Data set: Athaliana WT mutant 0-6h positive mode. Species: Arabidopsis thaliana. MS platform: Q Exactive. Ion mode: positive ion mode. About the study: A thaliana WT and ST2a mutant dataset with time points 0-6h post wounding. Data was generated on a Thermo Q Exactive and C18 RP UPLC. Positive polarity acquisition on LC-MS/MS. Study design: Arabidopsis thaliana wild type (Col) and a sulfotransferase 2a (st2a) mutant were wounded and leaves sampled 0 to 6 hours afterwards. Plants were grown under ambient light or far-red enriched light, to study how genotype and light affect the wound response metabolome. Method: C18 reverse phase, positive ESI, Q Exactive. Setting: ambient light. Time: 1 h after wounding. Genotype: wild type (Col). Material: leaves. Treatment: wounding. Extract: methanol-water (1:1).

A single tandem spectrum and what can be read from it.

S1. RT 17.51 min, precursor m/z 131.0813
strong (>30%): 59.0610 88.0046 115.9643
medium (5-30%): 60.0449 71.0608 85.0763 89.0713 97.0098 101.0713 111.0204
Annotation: Best ion formula, uncertain: C5H11N2O2+. Much of the strong signal is not assigned to this ion.
